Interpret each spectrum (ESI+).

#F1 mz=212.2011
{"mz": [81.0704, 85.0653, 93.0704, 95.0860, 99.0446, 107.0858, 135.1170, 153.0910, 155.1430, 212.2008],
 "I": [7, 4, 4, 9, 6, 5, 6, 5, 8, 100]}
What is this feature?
Likely formula C13H25NO ([M+H]+, ion C13H26NO+). tR 3.7 min.
Peaks: 212.2008 C13H26NO+ (precursor); 155.1430 C10H19O+; 135.1170 C10H15+; 107.0858 C8H11+; 95.0860 C7H11+; 93.0704 C7H9+; 85.0653 C5H9O+; 81.0704 C6H9+

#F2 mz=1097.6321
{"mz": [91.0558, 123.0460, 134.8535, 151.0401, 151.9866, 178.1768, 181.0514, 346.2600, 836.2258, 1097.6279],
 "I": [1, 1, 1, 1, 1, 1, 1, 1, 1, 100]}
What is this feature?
Best ion formula, uncertain: C48H98NaO25+. This ion alone may not settle the call. tR 3.0 min.

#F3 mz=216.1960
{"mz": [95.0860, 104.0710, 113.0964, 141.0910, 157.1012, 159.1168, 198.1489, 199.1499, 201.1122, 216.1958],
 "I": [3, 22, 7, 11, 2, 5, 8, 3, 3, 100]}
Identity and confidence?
Best ion formula, uncertain: C12H26NO2+. tR 3.0 min.

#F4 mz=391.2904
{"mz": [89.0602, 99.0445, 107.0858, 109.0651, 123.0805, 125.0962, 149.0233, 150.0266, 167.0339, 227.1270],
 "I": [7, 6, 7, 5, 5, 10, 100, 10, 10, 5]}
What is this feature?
Fragments with one fitting formula: 125.0962 C8H13O+, 123.0805 C8H11O+, 109.0651 C7H9O+, 107.0858 C8H11+, 99.0445 C5H7O2+, 89.0602 C4H9O2+. tR 3.4 min.

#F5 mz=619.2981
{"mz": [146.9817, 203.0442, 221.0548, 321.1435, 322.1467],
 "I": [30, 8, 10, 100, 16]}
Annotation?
Best ion formula, uncertain: C24H54NaO12P2+. tR 3.3 min.
Peaks: 321.1435 C12H27NaO6P+; 221.0548 C6H15NaO5P+

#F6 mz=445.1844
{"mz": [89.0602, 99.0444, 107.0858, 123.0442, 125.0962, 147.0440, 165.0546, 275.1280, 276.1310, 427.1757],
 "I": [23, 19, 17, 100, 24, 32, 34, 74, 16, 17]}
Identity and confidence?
Losses from the precursor: H2O to 427.1757. Tentative formulas, best first: C24H29O8+ (score 0.85, explains 92%); C18H30N4O7P+ (score 0.10, explains 100%). Under C24H29O8+: assigned ions: 427.1757 C24H27O7+, 275.1280 C16H19O4+, 165.0546 C9H9O3+, 147.0440 C9H7O2+, 125.0962 C8H13O+, 123.0442 C7H7O2+, 107.0858 C8H11+, 99.0444 C5H7O2+, 89.0602 C4H9O2+. tR 3.4 min.

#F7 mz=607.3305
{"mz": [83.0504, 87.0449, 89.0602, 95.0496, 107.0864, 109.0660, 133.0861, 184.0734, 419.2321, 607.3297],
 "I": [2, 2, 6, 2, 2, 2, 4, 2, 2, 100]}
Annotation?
Fragments with one fitting formula: 95.0496 C6H7O+, 89.0602 C4H9O2+, 87.0449 C4H7O2+. tR 3.5 min.

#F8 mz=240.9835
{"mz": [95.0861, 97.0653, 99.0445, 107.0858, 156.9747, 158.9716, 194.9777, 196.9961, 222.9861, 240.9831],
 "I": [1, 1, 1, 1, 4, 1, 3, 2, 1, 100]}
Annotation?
Losses from the precursor: CH2O2 to 194.9777. tR 2.8 min.

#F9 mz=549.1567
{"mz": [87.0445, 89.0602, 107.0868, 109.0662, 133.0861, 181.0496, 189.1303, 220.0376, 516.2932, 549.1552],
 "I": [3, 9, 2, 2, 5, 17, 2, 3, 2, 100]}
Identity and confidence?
Likely formula C24H30O13 ([M+Na]+, ion C24H30NaO13+). tR 3.0 min.
Peaks: 549.1552 C24H30NaO13+ (precursor); 220.0376 C11H8O5+•; 181.0496 C9H9O4+; 89.0602 C4H9O2+; 87.0445 C4H7O2+

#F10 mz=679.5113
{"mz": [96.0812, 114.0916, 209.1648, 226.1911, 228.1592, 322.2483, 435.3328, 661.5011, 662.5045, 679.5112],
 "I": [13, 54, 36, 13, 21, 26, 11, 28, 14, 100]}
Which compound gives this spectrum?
Losses from the precursor: H2O to 661.5011. Fragments with one fitting formula: 114.0916 C6H12NO+, 96.0812 C6H10N+. tR 2.7 min.

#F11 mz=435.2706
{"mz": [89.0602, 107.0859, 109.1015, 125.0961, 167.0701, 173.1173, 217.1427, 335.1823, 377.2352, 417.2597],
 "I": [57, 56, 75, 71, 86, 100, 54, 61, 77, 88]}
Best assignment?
Losses from the precursor: H2O to 417.2597. Tentative formulas, best first: C20H39N2O8+ (score 0.58, explains 94%). Top candidate: [M+H]+ of C20H38N2O8. Under C20H39N2O8+: fragments: 417.2597 C20H37N2O7+, 335.1823 C14H27N2O7+, 217.1427 C11H21O4+, 173.1173 C9H17O3+, 167.0701 C9H11O3+, 125.0961 C8H13O+, 109.1015 C8H13+, 107.0859 C8H11+, 89.0602 C4H9O2+. tR 3.6 min.

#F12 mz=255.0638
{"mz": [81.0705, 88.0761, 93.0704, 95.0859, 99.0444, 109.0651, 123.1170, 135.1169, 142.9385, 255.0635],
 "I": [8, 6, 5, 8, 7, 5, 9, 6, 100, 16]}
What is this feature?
Fragments with one fitting formula: 99.0444 C5H7O2+, 95.0859 C7H11+, 93.0704 C7H9+, 88.0761 C4H10NO+, 81.0705 C6H9+. tR 3.4 min.

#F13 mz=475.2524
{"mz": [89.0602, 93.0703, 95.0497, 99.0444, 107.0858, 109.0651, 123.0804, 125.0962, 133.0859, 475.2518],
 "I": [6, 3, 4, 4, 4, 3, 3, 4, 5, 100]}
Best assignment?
Tentative formulas, best first: C23H39O10+ (score 0.50, explains 100%). Under C23H39O10+: fragments: 125.0962 C8H13O+, 123.0804 C8H11O+, 109.0651 C7H9O+, 107.0858 C8H11+, 99.0444 C5H7O2+, 95.0497 C6H7O+, 93.0703 C7H9+, 89.0602 C4H9O2+. tR 3.4 min.

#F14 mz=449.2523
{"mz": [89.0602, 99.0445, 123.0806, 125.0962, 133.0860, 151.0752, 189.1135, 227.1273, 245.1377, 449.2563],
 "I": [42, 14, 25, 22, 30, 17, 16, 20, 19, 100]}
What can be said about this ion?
Tentative formulas, best first: C25H37O7+ (score 0.88, explains 95%). Top candidate: [M+H]+ of C25H36O7. Under C25H37O7+: peaks explained: 245.1377 C12H21O5+, 227.1273 C12H19O4+, 151.0752 C9H11O2+, 125.0962 C8H13O+, 123.0806 C8H11O+, 99.0445 C5H7O2+. tR 3.4 min.

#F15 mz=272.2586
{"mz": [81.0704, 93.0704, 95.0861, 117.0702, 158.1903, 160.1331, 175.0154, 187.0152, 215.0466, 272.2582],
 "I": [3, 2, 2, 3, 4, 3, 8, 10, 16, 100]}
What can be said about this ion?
Likely formula C16H34NO2 ([M]+, ion C16H34NO2+). tR 3.5 min.

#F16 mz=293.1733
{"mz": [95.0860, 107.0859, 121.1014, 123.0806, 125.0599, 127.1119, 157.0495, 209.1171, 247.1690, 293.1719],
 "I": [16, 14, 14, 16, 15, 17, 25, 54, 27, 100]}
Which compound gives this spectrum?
Losses from the precursor: CH2O2 to 247.1690. Tentative formulas, best first: C17H25O4+ (score 0.68, explains 100%). Under C17H25O4+: assigned ions: 247.1690 C16H23O2+, 209.1171 C12H17O3+, 157.0495 C7H9O4+, 127.1119 C8H15O+, 125.0599 C7H9O2+, 123.0806 C8H11O+, 121.1014 C9H13+, 107.0859 C8H11+, 95.0860 C7H11+. tR 3.5 min.

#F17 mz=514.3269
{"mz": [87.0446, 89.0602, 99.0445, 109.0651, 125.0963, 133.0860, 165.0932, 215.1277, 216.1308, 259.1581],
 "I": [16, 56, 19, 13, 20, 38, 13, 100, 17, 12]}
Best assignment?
Fragments with one fitting formula: 125.0963 C8H13O+, 109.0651 C7H9O+, 99.0445 C5H7O2+, 89.0602 C4H9O2+, 87.0446 C4H7O2+. tR 3.4 min.

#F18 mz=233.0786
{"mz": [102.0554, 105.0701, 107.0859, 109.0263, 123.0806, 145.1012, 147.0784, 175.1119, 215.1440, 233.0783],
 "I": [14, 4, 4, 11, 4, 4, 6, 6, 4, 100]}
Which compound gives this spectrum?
Likely formula C11H14O4 ([M+Na]+, ion C11H14NaO4+). tR 3.0 min.

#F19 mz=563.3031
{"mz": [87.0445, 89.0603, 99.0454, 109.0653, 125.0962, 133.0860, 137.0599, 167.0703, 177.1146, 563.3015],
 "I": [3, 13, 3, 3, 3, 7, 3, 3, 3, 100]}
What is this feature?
Best ion formula, uncertain: C25H48NaO12+. This ion alone may not settle the call. tR 3.5 min.

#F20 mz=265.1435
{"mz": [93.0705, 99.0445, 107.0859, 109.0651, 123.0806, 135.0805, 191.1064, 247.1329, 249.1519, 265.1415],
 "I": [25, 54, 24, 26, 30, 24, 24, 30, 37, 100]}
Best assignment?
Losses from the precursor: H2O to 247.1329. Fragments with one fitting formula: 135.0805 C9H11O+, 123.0806 C8H11O+, 109.0651 C7H9O+, 107.0859 C8H11+, 99.0445 C5H7O2+, 93.0705 C7H9+. tR 3.1 min.

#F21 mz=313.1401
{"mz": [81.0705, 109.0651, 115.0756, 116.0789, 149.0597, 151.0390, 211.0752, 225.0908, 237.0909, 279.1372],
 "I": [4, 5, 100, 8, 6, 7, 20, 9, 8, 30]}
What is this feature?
Best ion formula, uncertain: C12H26O7P+. This ion alone may not settle the call. tR 3.1 min.
Peaks: 151.0390 C8H7O3+; 149.0597 C9H9O2+; 115.0756 C6H11O2+; 109.0651 C7H9O+

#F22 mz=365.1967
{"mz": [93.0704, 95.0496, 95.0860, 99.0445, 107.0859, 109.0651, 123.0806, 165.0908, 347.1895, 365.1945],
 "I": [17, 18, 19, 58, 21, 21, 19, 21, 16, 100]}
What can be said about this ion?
Tentative formulas, best first: C20H29O6+ (score 0.89, explains 95%). Top candidate: [M+H]+ of C20H28O6. Under C20H29O6+: assigned ions: 165.0908 C10H13O2+, 123.0806 C8H11O+, 109.0651 C7H9O+, 107.0859 C8H11+, 99.0445 C5H7O2+, 95.0860 C7H11+, 95.0496 C6H7O+, 93.0704 C7H9+. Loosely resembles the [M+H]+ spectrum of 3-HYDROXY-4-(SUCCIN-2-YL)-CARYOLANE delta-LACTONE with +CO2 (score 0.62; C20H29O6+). tR 3.4 min.

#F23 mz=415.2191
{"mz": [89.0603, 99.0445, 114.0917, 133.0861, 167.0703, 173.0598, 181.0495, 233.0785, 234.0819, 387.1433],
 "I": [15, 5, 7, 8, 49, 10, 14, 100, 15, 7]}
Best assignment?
Fragments with one fitting formula: 114.0917 C6H12NO+, 99.0445 C5H7O2+, 89.0603 C4H9O2+. tR 3.0 min.

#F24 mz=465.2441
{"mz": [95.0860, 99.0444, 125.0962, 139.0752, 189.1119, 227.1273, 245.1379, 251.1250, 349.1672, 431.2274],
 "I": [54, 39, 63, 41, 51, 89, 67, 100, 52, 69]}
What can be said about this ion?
Fragments with one fitting formula: 125.0962 C8H13O+, 99.0444 C5H7O2+, 95.0860 C7H11+. tR 3.5 min.

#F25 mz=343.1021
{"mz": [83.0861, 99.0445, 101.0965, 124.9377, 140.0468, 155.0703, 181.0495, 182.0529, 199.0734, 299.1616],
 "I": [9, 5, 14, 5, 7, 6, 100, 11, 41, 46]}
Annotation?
Likely formula C15H20O10 ([M+H-H2O]+, ion C15H19O9+). A better scan would help confirm this. tR 3.2 min.
Peaks: 181.0495 C9H9O4+; 155.0703 C8H11O3+; 101.0965 C6H13O+; 99.0445 C5H7O2+; 83.0861 C6H11+
Possible structures for C15H20O10 [M+H-H2O]+ (probability): 0.35 COc1cc(C(=O)OCC2OC(O)C(O)C(O)C2O)cc(OC)c1O; 0.03 Benzoic acid + 1O, 2MeO, O-Hex, COc1cc(C(=O)OC2OC(CO)C(O)C(O)C2O)cc(OC)c1O; 0.62 other

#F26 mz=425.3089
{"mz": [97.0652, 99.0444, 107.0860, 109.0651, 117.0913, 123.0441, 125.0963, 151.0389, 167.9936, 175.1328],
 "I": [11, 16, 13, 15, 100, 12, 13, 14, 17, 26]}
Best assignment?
Likely PPG (7), CC(O)COC(C)COC(C)COC(C)COC(C)COC(C)COC(C)CO or a close isomer (C21H44O8, [M+H]+). Likely class: Organooxygen compounds. tR 3.6 min.
Peaks: 175.1328 C9H19O3+; 151.0389 C8H7O3+; 125.0963 C8H13O+; 123.0441 C7H7O2+; 117.0913 C6H13O2+; 109.0651 C7H9O+; 107.0860 C8H11+; 99.0444 C5H7O2+; 97.0652 C6H9O+
Possible structures for C21H44O8 [M+H]+ (probability): 0.33 PPG (7), CC(O)COC(C)COC(C)COC(C)COC(C)COC(C)COC(C)CO; 0.05 OCCCOCCCOCCCOCCCOCCCOCCCOCCCO; 0.04 CC(O)COCC(C)OCC(C)OCC(C)OCC(C)OCC(C)OCC(C)O; 0.58 other

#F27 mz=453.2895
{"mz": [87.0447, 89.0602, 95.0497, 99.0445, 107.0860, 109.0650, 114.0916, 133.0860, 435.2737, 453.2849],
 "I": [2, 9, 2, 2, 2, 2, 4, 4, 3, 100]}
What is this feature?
Fragments with one fitting formula: 114.0916 C6H12NO+, 109.0650 C7H9O+, 107.0860 C8H11+, 99.0445 C5H7O2+, 95.0497 C6H7O+, 89.0602 C4H9O2+, 87.0447 C4H7O2+. tR 3.1 min.

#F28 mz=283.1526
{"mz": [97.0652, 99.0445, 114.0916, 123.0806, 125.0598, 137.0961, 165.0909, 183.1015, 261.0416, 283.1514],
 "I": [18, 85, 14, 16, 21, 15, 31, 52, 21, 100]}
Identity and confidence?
Losses from the precursor: C6H10O4 to 137.0961. Fragments with one fitting formula: 137.0961 C9H13O+, 125.0598 C7H9O2+, 123.0806 C8H11O+, 114.0916 C6H12NO+, 99.0445 C5H7O2+, 97.0652 C6H9O+. tR 2.8 min.

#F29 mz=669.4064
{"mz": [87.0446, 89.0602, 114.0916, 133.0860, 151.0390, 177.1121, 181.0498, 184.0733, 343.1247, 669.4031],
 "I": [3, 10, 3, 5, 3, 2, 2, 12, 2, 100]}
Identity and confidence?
Fragments with one fitting formula: 114.0916 C6H12NO+, 89.0602 C4H9O2+, 87.0446 C4H7O2+. tR 3.2 min.

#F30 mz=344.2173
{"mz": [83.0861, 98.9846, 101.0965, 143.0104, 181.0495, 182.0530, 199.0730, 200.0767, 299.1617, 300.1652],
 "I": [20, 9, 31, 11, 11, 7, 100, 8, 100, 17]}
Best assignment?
Fragments with one fitting formula: 101.0965 C6H13O+, 83.0861 C6H11+. tR 3.3 min.

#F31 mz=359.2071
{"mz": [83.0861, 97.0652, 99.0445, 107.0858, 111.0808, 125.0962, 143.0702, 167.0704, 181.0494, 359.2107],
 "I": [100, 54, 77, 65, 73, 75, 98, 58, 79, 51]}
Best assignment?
Fragments with one fitting formula: 143.0702 C7H11O3+, 125.0962 C8H13O+, 111.0808 C7H11O+, 107.0858 C8H11+, 99.0445 C5H7O2+, 97.0652 C6H9O+, 83.0861 C6H11+. tR 3.3 min.

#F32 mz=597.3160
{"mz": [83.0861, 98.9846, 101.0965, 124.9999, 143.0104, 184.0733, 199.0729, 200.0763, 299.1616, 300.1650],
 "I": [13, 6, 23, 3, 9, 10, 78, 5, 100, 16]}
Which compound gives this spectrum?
Best ion formula, uncertain: C24H55O12P2+. tR 3.3 min.
Peaks: 299.1616 C12H28O6P+; 199.0729 C6H16O5P+; 184.0733 C9H12O4+•; 143.0104 C2H8O5P+; 101.0965 C6H13O+; 98.9846 H4O4P+; 83.0861 C6H11+

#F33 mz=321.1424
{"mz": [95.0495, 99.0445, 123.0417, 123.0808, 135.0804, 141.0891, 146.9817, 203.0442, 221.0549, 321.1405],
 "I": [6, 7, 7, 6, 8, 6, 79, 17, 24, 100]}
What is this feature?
Fragments with one fitting formula: 135.0804 C9H11O+, 123.0808 C8H11O+, 99.0445 C5H7O2+, 95.0495 C6H7O+. tR 3.4 min.

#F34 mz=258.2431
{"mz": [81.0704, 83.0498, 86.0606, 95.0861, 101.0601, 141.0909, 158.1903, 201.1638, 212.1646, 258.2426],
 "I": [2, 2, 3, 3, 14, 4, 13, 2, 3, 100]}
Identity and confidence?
Likely formula C15H31NO2 ([M+H]+, ion C15H32NO2+). tR 3.3 min.
Peaks: 258.2426 C15H32NO2+ (precursor); 158.1903 C10H24N+; 141.0909 C8H13O2+; 101.0601 C5H9O2+; 95.0861 C7H11+; 86.0606 C4H8NO+; 83.0498 C5H7O+; 81.0704 C6H9+

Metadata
Source given for the study: Homo sapiens
Instrument: Q Exactive
Preparation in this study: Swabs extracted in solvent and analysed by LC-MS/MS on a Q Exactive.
Material: car surface swab
Area: passenger
Study: MS Group 3 through 3
